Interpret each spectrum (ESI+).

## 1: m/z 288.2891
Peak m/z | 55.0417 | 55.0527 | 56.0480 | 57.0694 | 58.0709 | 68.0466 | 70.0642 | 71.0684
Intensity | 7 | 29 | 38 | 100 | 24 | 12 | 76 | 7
ion | - | C4H7+ | - | C4H9+ | - | - | - | -
What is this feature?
Best ion formula, uncertain: C17H38NO2+. tR 126 s.

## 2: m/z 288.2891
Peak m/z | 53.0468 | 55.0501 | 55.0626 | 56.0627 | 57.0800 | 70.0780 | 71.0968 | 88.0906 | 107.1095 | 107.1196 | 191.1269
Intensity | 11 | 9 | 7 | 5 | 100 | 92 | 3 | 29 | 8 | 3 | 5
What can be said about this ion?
Best ion formula, uncertain: C17H38NO2+. This scan alone may not settle the call. Some main peaks are unassigned, so the spectrum may be mixed. tR 125 s.

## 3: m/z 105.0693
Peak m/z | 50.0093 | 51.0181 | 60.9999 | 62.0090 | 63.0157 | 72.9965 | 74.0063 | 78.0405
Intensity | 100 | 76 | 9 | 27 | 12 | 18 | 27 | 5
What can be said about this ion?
Ion formula C8H9+; adduct and structure open. Some main peaks are unassigned, so the spectrum may be mixed. tR 124 s.

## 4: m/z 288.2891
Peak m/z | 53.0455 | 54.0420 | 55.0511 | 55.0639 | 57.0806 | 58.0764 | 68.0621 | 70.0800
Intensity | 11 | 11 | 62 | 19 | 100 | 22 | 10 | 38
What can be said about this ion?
Ion formula C17H38NO2+; adduct and structure open. This scan alone may not settle the call. Some main peaks are unassigned, so the spectrum may be mixed. tR 126 s.

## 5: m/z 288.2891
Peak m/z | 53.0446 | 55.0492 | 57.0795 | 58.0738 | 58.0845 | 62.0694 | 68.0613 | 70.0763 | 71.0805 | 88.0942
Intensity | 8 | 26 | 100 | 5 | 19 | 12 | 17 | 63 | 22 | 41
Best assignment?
Best ion formula, uncertain: C17H38NO2+. This scan alone may not settle the call. Some main peaks are unassigned, so the spectrum may be mixed. tR 125 s.

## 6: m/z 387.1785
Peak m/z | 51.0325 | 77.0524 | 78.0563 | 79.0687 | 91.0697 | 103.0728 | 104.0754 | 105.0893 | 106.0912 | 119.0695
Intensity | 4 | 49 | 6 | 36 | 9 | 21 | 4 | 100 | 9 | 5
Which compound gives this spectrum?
Fragments with one fitting formula: 119.0695 C5H11O3+, 105.0893 C5H13O2+. tR 125 s.

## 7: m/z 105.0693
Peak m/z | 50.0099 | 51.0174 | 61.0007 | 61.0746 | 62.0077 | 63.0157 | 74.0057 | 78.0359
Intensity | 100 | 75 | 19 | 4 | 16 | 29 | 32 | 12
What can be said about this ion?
Ion formula C8H9+; adduct and structure open. Some main peaks are unassigned, so the spectrum may be mixed. tR 124 s.

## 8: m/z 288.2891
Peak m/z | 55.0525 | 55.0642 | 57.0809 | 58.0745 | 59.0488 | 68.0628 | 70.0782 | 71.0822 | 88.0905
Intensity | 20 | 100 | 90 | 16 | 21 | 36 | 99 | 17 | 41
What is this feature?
Ion formula C17H38NO2+; adduct and structure open. This scan alone may not settle the call. Some main peaks are unassigned, so the spectrum may be mixed. tR 124 s.

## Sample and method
Source: Antarctic bacteria
Acquired on: Agilent QTOF
Study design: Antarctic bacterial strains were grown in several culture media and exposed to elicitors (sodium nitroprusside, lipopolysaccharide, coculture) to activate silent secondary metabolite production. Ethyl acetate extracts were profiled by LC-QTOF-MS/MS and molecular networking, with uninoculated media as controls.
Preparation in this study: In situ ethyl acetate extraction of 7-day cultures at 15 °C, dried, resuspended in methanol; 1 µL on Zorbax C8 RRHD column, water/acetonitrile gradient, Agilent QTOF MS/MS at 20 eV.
Medium: CGA
Data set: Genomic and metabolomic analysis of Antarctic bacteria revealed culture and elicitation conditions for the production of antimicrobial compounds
